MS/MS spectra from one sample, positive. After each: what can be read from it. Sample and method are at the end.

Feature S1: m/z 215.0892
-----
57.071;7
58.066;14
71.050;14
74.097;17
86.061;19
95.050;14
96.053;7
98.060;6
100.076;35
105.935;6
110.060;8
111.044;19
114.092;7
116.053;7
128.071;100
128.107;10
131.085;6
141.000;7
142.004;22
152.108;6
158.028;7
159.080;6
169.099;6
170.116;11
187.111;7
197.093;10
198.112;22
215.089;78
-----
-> Low-mass fragments fit 110.060 C6H8NO+, 98.060 C5H8NO+, 86.061 C4H8NO+. Retention 1.3 min.

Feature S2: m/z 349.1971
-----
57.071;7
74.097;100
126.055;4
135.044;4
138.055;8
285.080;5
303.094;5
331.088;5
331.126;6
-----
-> Ranked ion formulas (unconfirmed): C15H29N2O7+ (score 0.35, explains 44%). Low-mass fragments fit 138.055 C7H8NO2+, 74.097 C4H12N+. Retention 1.3 min.

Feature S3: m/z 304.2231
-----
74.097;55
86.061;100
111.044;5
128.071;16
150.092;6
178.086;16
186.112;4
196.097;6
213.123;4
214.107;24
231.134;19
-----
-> Ranked ion formulas (unconfirmed): C14H30N3O4+ (score 0.66, explains 62%). The first would be C14H29N3O4 as [M+H]+. Assuming C14H30N3O4+: fragments: 231.134 C10H19N2O4+, 186.112 C9H16NO3+, 150.092 C9H12NO+, 128.071 C6H10NO2+, 111.044 C6H7O2+, 86.061 C4H8NO+, 74.097 C4H12N+. Retention 1.3 min.

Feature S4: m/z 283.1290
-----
69.034;6 C4H5O+
93.070;6 C7H9+
98.060;9 C5H8NO+
109.066;6 C7H9O+
110.060;10 C6H8NO+
121.065;5 C8H9O+
123.043;5
124.075;6 C7H10NO+
135.080;5 C9H11O+
151.075;5 C9H11O2+
176.069;6
194.081;9 C10H12NO3+ loss of C3H7NO2
209.092;9 C10H13N2O3+ loss of C3H6O2
215.082;11 C12H11N2O2+ loss of CH8O3
219.912;17
221.127;6
233.091;17
237.085;6
237.126;5
247.108;14 C13H15N2O3+ loss of 2 H2O
248.092;7 C13H14NO4+ loss of H2O + NH3
251.102;17
265.083;12
265.118;28 C13H17N2O4+ loss of H2O
265.154;5
266.105;6
268.979;16
283.129;100 C13H19N2O5+ (precursor)
-----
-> Likely formula C13H18N2O5 ([M+H]+, ion C13H19N2O5+). Retention 1.3 min.

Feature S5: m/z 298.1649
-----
70.066;3 C4H8N+
74.097;21 C4H12N+
98.061;3 C5H8NO+
109.065;3 C7H9O+
119.086;3 C9H11+
139.038;3
139.050;3
148.076;3 C9H10NO+
149.942;3
160.076;4 C10H10NO+
162.092;3 C10H12NO+
164.072;3 C9H10NO2+
178.086;3 C10H12NO2+
180.102;4 C10H14NO2+
190.085;3
192.066;5
197.221;3
208.060;3
234.075;4
238.143;5
252.084;4
262.070;3
280.082;4
280.124;5
280.156;6 C15H22NO4+ loss of H2O
298.165;100 C15H24NO5+ (precursor)
-----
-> Ion formula probably C15H24NO5+. Retention 1.3 min.

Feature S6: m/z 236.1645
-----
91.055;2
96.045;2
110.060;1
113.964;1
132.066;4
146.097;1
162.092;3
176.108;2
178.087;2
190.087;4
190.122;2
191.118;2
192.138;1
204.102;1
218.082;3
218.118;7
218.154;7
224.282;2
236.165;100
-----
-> Ion formula probably C14H22NO2+. A better scan would help confirm this. Retention 1.3 min.

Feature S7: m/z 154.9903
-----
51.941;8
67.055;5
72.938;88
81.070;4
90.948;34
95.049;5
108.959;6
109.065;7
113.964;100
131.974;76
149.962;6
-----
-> Likely inorganic or metal-containing ion. Retention 1.3 min.

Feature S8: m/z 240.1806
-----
58.066;6
84.081;4
89.060;100 C4H9O2+
107.071;7 C4H11O3+
133.086;49
150.091;18
151.096;7
153.066;4
170.129;9
176.071;6
177.112;7 C8H17O4+ loss of C2H9NO
178.087;6
180.065;4
180.138;10
182.155;16
194.081;10
195.123;67 C8H19O5+ loss of C2H7N
222.075;21
222.112;7
222.150;9
223.144;8
-----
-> Ion formula probably C10H26NO5+. Retention 1.3 min.
Candidates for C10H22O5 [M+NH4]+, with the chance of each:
- 3,6,9,12-Tetraoxatetradecan-1-ol, CCOCCOCCOCCOCCO (0.23)
- not listed (0.77)

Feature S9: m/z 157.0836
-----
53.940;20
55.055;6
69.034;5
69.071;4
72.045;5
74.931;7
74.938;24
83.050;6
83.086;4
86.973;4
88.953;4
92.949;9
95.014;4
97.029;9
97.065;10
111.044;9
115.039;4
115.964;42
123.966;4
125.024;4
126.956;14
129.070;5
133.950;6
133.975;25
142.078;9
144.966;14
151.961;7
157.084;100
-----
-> Low-mass fragments fit 111.044 C6H7O2+, 97.029 C5H5O2+. Retention 1.3 min.

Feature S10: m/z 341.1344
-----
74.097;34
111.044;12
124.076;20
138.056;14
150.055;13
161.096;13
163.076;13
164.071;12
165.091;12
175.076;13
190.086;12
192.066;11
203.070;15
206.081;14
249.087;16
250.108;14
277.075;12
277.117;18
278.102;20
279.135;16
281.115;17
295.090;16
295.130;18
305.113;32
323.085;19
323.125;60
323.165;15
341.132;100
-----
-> Precursor loses H2O to 323.125, CH2O2 to 295.130, C2H4O2 to 281.115, C8H13NO5 to 138.056. Low-mass fragments fit 161.096 C11H13O+, 138.056 C7H8NO2+, 124.076 C7H10NO+, 111.044 C6H7O2+. Retention 1.4 min.

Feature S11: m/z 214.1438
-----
53.039;16 C4H5+
57.071;11 C4H9+
72.081;4 C4H10N+
77.039;6 C6H5+
82.065;7 C5H8N+
88.040;6 C3H6NO2+
93.070;5 C7H9+
95.050;37 C6H7O+
95.086;4 C7H11+
105.045;18
105.070;6 C8H9+
111.105;10
119.086;27 C9H11+ loss of C2H9NO3
133.101;12 C10H13+ loss of CH7NO3
136.112;39 C9H14N+ loss of C2H6O3
141.001;90
142.087;10 C7H12NO2+ loss of C4H8O
149.939;6
154.086;5 C8H12NO2+ loss of C3H8O
154.123;16 C9H16NO+ loss of C2H4O2
158.027;39
178.123;7 C11H16NO+ loss of 2 H2O
196.097;5
196.133;31 C11H18NO2+ loss of H2O
214.143;100 C11H20NO3+ (precursor)
-----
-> Likely formula C11H19NO3 ([M+H]+, ion C11H20NO3+). Retention 1.4 min.

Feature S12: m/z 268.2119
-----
57.071;7 C4H9+
74.097;100
208.132;8
220.884;4
222.149;4
250.070;4
250.145;5
-----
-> Ion formula probably C12H30NO5+. The call may need more than this one scan. Retention 1.4 min.

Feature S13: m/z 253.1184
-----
60.045;7 C2H6NO+
79.055;5 C6H7+
93.070;4 C7H9+
111.044;4 C6H7O2+
120.081;5 C8H10N+
124.075;4 C7H10NO+
133.064;5 C9H9O+
137.059;5 C8H9O2+
153.099;4
161.059;5
164.107;4 C10H14NO+ loss of C2H3NO3
166.086;5 C9H12NO2+ loss of C3H5NO2
189.103;4 C11H13N2O+ loss of CH2O2 + H2O
190.086;4 C11H12NO2+ loss of CH5NO2
193.098;9 C10H13N2O2+ loss of C2H4O2
203.082;17 C11H11N2O2+ loss of CH6O2
207.079;4
207.112;11
211.902;5
217.100;12
221.093;25 C11H13N2O3+ loss of CH4O
221.129;6
222.262;6
235.108;33 C12H15N2O3+ loss of H2O
235.142;9
236.090;5
247.878;5
253.118;100 C12H17N2O4+ (precursor)
-----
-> Likely formula C12H16N2O4 ([M+H]+, ion C12H17N2O4+). Retention 1.4 min.

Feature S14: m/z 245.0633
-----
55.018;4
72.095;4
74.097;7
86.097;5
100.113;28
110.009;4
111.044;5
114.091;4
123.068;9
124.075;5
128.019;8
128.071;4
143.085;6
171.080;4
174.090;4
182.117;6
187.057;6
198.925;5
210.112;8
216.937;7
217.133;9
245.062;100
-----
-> Low-mass fragments fit 55.018 C3H3O+. Retention 1.5 min.

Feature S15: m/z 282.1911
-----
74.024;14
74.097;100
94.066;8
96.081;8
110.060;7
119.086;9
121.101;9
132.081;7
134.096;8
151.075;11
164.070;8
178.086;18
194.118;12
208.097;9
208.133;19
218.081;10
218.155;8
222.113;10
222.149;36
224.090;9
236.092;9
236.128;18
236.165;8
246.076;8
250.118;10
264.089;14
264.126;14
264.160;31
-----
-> Ion formula probably C12H28NO6+. The call may need more than this one scan. Retention 1.5 min.

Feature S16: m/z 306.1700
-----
74.097;3 C4H12N+
84.045;1 C4H6NO+
96.081;9 C6H10N+
101.060;2 C5H9O2+
109.064;2 C7H9O+
119.085;2 C9H11+
148.075;2 C9H10NO+
197.119;2 C14H15N+•
202.125;1
212.144;5 C15H18N+ loss of C2H6O4
228.103;3 C14H14NO2+ loss of C3H10O2
228.138;2 C15H18NO+ loss of C2H6O3
244.133;2 C15H18NO2+ loss of C2H6O2
244.170;1 C16H22NO+ loss of CH2O3
245.130;2
246.114;2 C14H16NO3+ loss of C3H8O
246.148;3 C15H20NO2+ loss of C2H4O2
256.132;2
261.086;1
261.124;2
262.144;2 C15H20NO3+ loss of C2H4O
270.148;1
274.145;8 C16H20NO3+ loss of CH4O
288.092;2
288.127;2
288.161;2 C17H22NO3+ loss of H2O
289.119;2
306.170;100 C17H24NO4+ (precursor)
-----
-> [M+H]+ of C17H23NO4; a weak lead is COC1CC=C2CCN3CCCC4(O)COC(=O)C=C4C23C1 or something close to it. Retention 1.5 min.
Candidates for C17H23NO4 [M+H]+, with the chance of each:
- COC1CC=C2CCN3CCCC4(O)COC(=O)C=C4C23C1 (0.42)
- COC1CC=C2CCN3CCCC4(CO)OC(=O)C=C4C23C1 (0.10)
- not listed (0.48)

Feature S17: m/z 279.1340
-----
69.034;2 C4H5O+
107.086;2 C8H11+
109.065;2 C7H9O+
119.085;2 C9H11+
128.019;4
161.095;2
162.091;2 C10H12NO+
174.091;2
178.087;2 C10H12NO2+
190.085;3
193.097;2 C10H13N2O2+ loss of C4H6O2
218.083;2
218.117;2 C13H16NO2+ loss of CH3NO2
219.113;4 C12H15N2O2+ loss of C2H4O2
219.940;6
220.097;2 C12H14NO3+ loss of C2H5NO
233.094;3
233.128;5
234.112;2
235.107;3 C12H15N2O3+ loss of C2H4O
235.143;2
237.089;2
247.108;3 C13H15N2O3+ loss of CH4O
251.102;3
261.087;5
261.123;15 C14H17N2O3+ loss of H2O
262.106;2
279.135;100 C14H19N2O4+ (precursor)
-----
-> Ion formula probably C14H19N2O4+. Retention 1.5 min.

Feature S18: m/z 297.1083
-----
74.097;75 C4H12N+
119.086;26 C9H11+
124.075;29 C7H10NO+
135.080;23 C9H11O+
151.086;44 C8H11N2O+
162.092;29 C10H12NO+
178.086;25 C10H12NO2+
190.086;27 C11H12NO2+
192.065;24
206.081;27 C11H12NO3+ loss of C2H5NO3
209.092;23 C10H13N2O3+ loss of C3H4O3
223.108;32 C11H15N2O3+ loss of C2H2O3
233.090;25
234.075;28
234.113;23
235.144;54
237.086;27
237.123;24
251.101;49
251.137;35
261.088;21 C13H13N2O4+ loss of 2 H2O
261.123;66
265.083;23 C12H13N2O5+ loss of CH4O
265.118;27
279.097;96
279.133;91
280.082;25 C13H14NO6+ loss of NH3
297.106;100 C13H17N2O6+ (precursor)
-----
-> The ion is C13H17N2O6+. A better scan would help confirm this. Retention 1.5 min.

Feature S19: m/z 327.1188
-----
74.097;94 C4H12N+
93.070;25 C7H9+
98.985;56
109.065;30 C7H9O+
110.060;34 C6H8NO+
124.076;23 C7H10NO+
140.071;23 C7H10NO2+
152.070;23 C8H10NO2+
161.060;25 C10H9O2+
173.096;23 C12H13O+
175.075;30 C11H11O2+
192.103;27 C11H14NO2+
220.098;25 C12H14NO3+
221.856;34
221.882;27
236.093;25 C12H14NO4+ loss of C2H5NO3
263.101;34
264.086;33
265.117;23
267.098;24 C12H15N2O5+ loss of C2H4O2
281.112;53
282.097;32
291.097;23
291.134;31
292.081;26
295.128;26
309.107;100
309.146;54
-----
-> Ion formula probably C14H19N2O7+. A better scan would help confirm this. Retention 1.5 min.
Candidates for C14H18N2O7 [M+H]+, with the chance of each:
- Humilixanthin, O=C(O)C1=CC(=CC=NC(CCCO)C(=O)O)CC(C(=O)O)N1 (0.21)
- not listed (0.79)

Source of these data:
Source given for the study: environmental samples
MS platform: Q Exactive
Study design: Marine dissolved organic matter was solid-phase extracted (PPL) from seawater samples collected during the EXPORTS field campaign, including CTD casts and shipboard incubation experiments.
Setting: shipboard incubation experiment
Method: LC-MS/MS positive mode, Q Exactive
Material: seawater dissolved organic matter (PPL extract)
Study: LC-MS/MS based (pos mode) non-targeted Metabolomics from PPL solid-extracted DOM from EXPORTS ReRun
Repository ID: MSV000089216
